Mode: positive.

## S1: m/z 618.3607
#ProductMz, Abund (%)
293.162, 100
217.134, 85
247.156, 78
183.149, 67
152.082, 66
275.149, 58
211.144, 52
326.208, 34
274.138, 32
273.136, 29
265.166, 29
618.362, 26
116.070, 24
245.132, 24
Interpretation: Ion formula probably C30H48N7O7+. This ion alone may not settle the call. tR 267 s.
Fragment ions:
116.070 = C5H10NO2+
152.082 = C7H10N3O+
183.149 = C10H19N2O+
211.144 = C11H19N2O2+
217.134 = C13H17N2O+
245.132 = C19H17+
247.156 = C13H19N4O+
265.166 = C13H21N4O2+
274.138 = C9H18N6O4+•
618.362 = C30H48N7O7+ precursor

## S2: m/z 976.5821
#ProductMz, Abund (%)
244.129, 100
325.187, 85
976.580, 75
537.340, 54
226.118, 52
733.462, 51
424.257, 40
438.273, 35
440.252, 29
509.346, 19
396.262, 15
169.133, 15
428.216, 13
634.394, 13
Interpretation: No confident formula. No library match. tR 268 s.

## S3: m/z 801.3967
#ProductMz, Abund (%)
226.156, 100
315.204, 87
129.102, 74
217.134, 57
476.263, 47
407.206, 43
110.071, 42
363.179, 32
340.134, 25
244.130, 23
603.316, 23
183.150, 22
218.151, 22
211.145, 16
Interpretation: By mass alone: 129.102 C6H13N2O+, 110.071 C5H8N3+. Often a marker: 110.071 (histidine immonium); isomers are possible. No confident formula. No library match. tR 268 s.

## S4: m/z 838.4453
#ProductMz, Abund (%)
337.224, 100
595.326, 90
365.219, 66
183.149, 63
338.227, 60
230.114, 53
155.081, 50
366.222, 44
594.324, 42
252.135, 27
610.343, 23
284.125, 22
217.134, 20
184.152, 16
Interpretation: C41H60N9O10+; most likely C41H59N9O10 as [M+H]+. No structure assigned. This scan alone may not settle the call. tR 268 s.
Fragment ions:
155.081 = C7H11N2O2+
183.149 = C10H19N2O+
217.134 = C13H17N2O+
230.114 = C9H16N3O4+
252.135 = C12H18N3O3+
337.224 = C17H29N4O3+
338.227 = C10H28N9O4+
594.324 = C27H44N7O8+

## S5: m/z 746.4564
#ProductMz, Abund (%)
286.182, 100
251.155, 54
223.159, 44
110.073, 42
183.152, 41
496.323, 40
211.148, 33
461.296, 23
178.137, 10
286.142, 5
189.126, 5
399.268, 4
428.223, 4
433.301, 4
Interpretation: Ion formula probably C36H60N9O8+. tR 268 s.
Fragment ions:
211.148 = C16H19+
251.155 = C17H19N2+
428.223 = C12H30N9O8+

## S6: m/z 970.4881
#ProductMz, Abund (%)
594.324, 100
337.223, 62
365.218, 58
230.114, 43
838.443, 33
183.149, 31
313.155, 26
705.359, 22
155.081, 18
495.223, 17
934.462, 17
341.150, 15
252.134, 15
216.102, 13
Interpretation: Mass differences fit C5H8O4 to 838.443. By mass alone: 155.081 C7H11N2O2+. No confident formula. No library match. tR 269 s.

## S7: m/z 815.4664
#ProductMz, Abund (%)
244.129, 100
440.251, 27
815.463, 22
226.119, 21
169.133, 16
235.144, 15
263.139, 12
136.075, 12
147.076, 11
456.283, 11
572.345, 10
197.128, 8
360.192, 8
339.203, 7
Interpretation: By mass alone: 169.133 C9H17N2O+, 147.076 C5H11N2O3+, 136.075 C8H10NO+. No confident formula. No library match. tR 269 s.

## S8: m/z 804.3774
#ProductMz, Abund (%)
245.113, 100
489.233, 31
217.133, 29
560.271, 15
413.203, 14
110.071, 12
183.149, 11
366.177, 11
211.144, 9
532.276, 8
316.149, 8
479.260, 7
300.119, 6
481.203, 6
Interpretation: By mass alone: 110.071 C5H8N3+. No confident formula. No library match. tR 270 s.

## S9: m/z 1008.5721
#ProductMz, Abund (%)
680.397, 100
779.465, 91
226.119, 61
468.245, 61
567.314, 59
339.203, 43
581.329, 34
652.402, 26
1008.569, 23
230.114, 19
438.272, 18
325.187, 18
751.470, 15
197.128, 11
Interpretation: [M+H]+ of C46H77N11O14; a weak lead is CCC(C)C(NC(=O)C(CCC(=O)O)NC(=O)C(CC(C)C)NC(=O)C(CCC(N)=O)NC(=O)C1CCCN1C(=O)C(N)C(C)C)C(=O)NC(C(=O)N1CCCC1C(=O)NC(CC(N)=O)C(=O)O)C(C)C or something close to it. Likely class: Peptidomimetics. tR 270 s.
Structure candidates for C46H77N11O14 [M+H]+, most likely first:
CCC(C)C(NC(=O)C(CCC(=O)O)NC(=O)C(CC(C)C)NC(=O)C(CCC(N)=O)NC(=O)C1CCCN1C(=O)C(N)C(C)C)C(=O)NC(C(=O)N1CCCC1C(=O)NC(CC(N)=O)C(=O)O)C(C)C (0.18)
none of these (0.82)
Fragment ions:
197.128 = C10H17N2O2+
226.119 = C10H16N3O3+
230.114 = C9H16N3O4+
1008.569 = C46H78N11O14+ precursor

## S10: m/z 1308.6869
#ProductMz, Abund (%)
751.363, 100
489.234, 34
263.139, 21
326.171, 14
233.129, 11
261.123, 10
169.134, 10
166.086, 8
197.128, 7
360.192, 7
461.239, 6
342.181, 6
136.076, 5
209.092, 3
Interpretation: By mass alone: 169.134 C9H17N2O+, 136.076 C8H10NO+. No confident formula. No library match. tR 271 s.

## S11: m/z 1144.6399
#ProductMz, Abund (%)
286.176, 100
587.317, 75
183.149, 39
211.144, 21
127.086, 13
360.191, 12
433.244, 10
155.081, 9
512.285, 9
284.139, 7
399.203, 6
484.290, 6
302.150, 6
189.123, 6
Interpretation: By mass alone: 155.081 C7H11N2O2+, 127.086 C6H11N2O+. No confident formula. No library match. tR 272 s.

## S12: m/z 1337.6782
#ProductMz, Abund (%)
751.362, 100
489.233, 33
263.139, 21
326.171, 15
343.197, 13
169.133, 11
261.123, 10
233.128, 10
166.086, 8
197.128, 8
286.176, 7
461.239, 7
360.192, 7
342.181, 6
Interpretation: By mass alone: 169.133 C9H17N2O+. No confident formula. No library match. tR 272 s.

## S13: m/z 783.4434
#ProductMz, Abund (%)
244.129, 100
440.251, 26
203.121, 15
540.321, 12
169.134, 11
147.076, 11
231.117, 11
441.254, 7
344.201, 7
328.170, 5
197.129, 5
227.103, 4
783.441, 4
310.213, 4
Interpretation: C36H63N8O9S+; most likely C36H62N8O9S as [M+H]+. No structure assigned. tR 272 s.
Fragment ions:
147.076 = C5H11N2O3+
169.134 = C9H17N2O+
203.121 = C9H19N2OS+
310.213 = C16H28N3O3+
440.251 = C20H34N5O6+
783.441 = C36H63N8O9S+ precursor

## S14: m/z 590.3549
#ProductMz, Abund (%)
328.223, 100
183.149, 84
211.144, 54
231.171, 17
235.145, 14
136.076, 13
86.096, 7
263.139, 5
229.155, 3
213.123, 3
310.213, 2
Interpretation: C30H48N5O7+; most likely C30H47N5O7 as [M+H]+. No structure assigned. tR 273 s.
Structure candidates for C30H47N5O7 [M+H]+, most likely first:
CC(C)CC(NC(=O)C1CCCN1C(=O)C(NC(=O)C(N)Cc1ccc(O)cc1)C(C)C)C(=O)NC(C(=O)O)C(C)C (in silico) (0.06)
CCC(C)C(NC(=O)C1CCCN1C(=O)C(NC(=O)C(N)Cc1ccc(O)cc1)C(C)C)C(=O)NC(C(=O)O)C(C)C (in silico) (0.04)
none of these (0.90)
Fragment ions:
86.096 = C5H12N+
136.076 = C8H10NO+
183.149 = C10H19N2O+
211.144 = C11H19N2O2+
231.171 = C11H23N2O3+
235.145 = C13H19N2O2+
263.139 = C14H19N2O3+
328.223 = C16H30N3O4+

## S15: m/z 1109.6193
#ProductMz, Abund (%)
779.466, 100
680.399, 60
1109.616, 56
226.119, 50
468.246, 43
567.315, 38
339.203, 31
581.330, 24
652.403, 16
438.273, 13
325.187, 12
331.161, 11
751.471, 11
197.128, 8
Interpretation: No confident formula. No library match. tR 273 s.

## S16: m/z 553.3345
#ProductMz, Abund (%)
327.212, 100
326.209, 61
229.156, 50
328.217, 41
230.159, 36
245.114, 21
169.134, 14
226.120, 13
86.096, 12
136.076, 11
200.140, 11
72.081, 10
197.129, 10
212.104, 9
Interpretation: [M+H]+ of C26H44N6O7; a weak lead is CCC(C)C(NC(=O)C(N)CC(N)=O)C(=O)N1CCCC1C(=O)N1CCCC1C(=O)NC(CC(C)C)C(=O)O or something close to it. This scan alone may not settle the call. tR 274 s.
Structure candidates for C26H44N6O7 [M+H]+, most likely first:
CCC(C)C(NC(=O)C(N)CC(N)=O)C(=O)N1CCCC1C(=O)N1CCCC1C(=O)NC(CC(C)C)C(=O)O (0.28)
CCC(C)C(NC(=O)C1CCCN1C(=O)C1CCCN1C(=O)C(NC(=O)C(N)CC(N)=O)C(C)CC)C(=O)O (in silico) (0.08)
none of these (0.64)
Fragment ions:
72.081 = C4H10N+
86.096 = C5H12N+
136.076 = C8H10NO+
169.134 = C9H17N2O+
197.129 = C10H17N2O2+
200.140 = C9H18N3O2+
226.120 = C12H18O4+•
245.114 = C11H13N6O+

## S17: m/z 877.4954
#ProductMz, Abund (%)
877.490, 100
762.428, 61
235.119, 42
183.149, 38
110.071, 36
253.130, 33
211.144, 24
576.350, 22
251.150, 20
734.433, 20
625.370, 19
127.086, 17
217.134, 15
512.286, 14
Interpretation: By mass alone: 127.086 C6H11N2O+, 110.071 C5H8N3+. Often a marker: 110.071 (histidine immonium); isomers are possible. No confident formula. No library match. tR 274 s.

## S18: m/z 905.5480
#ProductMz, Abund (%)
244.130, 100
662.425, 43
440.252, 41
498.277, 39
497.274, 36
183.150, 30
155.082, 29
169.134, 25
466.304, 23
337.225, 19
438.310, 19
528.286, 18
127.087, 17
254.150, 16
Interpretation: By mass alone: 169.134 C9H17N2O+, 155.082 C7H11N2O2+, 127.087 C6H11N2O+. No confident formula. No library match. tR 274 s.

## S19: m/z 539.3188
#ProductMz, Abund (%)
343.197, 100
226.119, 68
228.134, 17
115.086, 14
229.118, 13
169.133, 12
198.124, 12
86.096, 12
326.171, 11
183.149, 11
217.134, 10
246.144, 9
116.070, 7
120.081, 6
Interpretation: C25H43N6O7+; most likely C25H42N6O7 as [M+H]+. No structure assigned. tR 275 s.
Fragment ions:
86.096 = C5H12N+
115.086 = C5H11N2O+
116.070 = C5H10NO2+
120.081 = C8H10N+
169.133 = C9H17N2O+
183.149 = C10H19N2O+
198.124 = C9H16N3O2+
217.134 = C13H17N2O+
226.119 = C10H16N3O3+
228.134 = C10H18N3O3+
229.118 = C10H17N2O4+
246.144 = C10H20N3O4+
326.171 = C15H24N3O5+
343.197 = C15H27N4O5+

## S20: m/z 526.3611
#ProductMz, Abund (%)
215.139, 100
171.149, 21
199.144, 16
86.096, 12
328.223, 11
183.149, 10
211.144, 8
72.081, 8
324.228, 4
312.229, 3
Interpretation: Ion formula probably C26H48N5O6+. tR 275 s.
Fragment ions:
72.081 = C4H10N+
86.096 = C5H12N+
171.149 = C9H19N2O+
183.149 = C10H19N2O+
199.144 = C10H19N2O2+
211.144 = C11H19N2O2+
215.139 = C10H19N2O3+
324.228 = C17H30N3O3+
328.223 = C16H30N3O4+

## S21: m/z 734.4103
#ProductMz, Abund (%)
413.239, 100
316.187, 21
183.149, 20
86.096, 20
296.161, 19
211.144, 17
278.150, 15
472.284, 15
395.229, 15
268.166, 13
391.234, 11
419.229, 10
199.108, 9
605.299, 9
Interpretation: Ion formula probably C35H56N7O10+. tR 275 s.
Fragment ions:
86.096 = C5H12N+
183.149 = C10H19N2O+
199.108 = C9H15N2O3+
211.144 = C11H19N2O2+
268.166 = C13H22N3O3+
278.150 = C14H20N3O3+
316.187 = C14H26N3O5+
391.234 = C20H31N4O4+
605.299 = C33H41N4O7+

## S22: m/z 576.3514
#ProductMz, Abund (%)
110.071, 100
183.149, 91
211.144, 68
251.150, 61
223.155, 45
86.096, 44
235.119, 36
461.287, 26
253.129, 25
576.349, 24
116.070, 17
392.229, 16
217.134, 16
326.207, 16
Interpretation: C28H46N7O6+; most likely C28H45N7O6 as [M+H]+. No structure assigned. tR 275 s.
Structure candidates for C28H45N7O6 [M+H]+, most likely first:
CC(C)CC(N)C(=O)NC(Cc1cnc[nH]1)C(=O)N1CCCC1C(=O)NC(CC(C)C)C(=O)N1CCCC1C(=O)O (in silico) (0.10)
CC(C)CC(NC(=O)C1CCCN1C(=O)C(CC(C)C)NC(=O)C(N)Cc1cnc[nH]1)C(=O)N1CCCC1C(=O)O (0.10)
CCC(C)C(NC(=O)C1CCCN1C(=O)C(NC(=O)C(N)Cc1cnc[nH]1)C(C)CC)C(=O)N1CCCC1C(=O)O (in silico) (0.06)
none of these (0.74)
Fragment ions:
86.096 = C5H12N+
110.071 = C5H8N3+
116.070 = C5H10NO2+
183.149 = C10H19N2O+
211.144 = C11H19N2O2+
217.134 = C13H17N2O+
223.155 = C11H19N4O+
235.119 = C11H15N4O2+
251.150 = C12H19N4O2+
253.129 = C11H17N4O3+
392.229 = C19H30N5O4+
461.287 = C23H37N6O4+
576.349 = C28H46N7O6+ precursor

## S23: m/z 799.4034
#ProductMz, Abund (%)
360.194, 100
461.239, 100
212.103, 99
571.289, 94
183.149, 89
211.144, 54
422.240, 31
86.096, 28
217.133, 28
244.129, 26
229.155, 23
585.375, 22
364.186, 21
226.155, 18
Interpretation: Ion formula probably C43H55N6O9+. tR 275 s.
Fragment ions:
86.096 = C5H12N+
183.149 = C10H19N2O+
211.144 = C11H19N2O2+
212.103 = C9H14N3O3+
217.133 = C13H17N2O+
226.155 = C11H20N3O2+
229.155 = C11H21N2O3+
244.129 = C10H18N3O4+
364.186 = C18H26N3O5+
461.239 = C23H33N4O6+

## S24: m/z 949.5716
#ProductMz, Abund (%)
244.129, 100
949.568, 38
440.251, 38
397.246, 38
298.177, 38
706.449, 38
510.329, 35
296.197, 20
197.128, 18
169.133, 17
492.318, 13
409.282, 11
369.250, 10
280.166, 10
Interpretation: By mass alone: 169.133 C9H17N2O+. No confident formula. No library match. tR 275 s.

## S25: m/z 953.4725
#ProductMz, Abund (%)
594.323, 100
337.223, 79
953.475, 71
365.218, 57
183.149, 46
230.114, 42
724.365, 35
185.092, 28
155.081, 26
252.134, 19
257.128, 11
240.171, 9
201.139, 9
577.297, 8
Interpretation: By mass alone: 155.081 C7H11N2O2+. No confident formula. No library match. tR 275 s.

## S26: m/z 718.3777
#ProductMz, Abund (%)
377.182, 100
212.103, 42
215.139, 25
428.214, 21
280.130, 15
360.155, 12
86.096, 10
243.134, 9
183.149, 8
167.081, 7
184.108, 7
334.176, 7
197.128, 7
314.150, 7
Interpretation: By mass alone: 167.081 C8H11N2O2+, 86.096 C5H12N+. No confident formula. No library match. tR 276 s.

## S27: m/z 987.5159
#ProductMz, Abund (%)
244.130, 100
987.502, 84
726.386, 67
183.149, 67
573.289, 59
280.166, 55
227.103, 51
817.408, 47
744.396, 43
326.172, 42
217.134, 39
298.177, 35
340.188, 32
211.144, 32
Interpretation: No confident formula. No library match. tR 276 s.

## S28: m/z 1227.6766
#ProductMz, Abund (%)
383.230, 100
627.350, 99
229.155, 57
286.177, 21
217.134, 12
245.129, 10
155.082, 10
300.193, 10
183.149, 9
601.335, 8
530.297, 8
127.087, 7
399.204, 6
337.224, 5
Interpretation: By mass alone: 155.082 C7H11N2O2+, 127.087 C6H11N2O+. No confident formula. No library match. tR 276 s.

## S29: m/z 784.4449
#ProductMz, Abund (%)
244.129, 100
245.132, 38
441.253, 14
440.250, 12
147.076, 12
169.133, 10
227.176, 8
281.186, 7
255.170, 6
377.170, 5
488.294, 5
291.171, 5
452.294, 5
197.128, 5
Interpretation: Ion formula probably C36H63N8O9S+. The selected precursor is its M+1 isotope peak. tR 276 s.

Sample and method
Sample origin: Escherichia coli
Instrument: Orbitrap ID-X
This injection: medium: LB; extract: XAD resin; method: Orbitrap ID-X LC-MS/MS
Data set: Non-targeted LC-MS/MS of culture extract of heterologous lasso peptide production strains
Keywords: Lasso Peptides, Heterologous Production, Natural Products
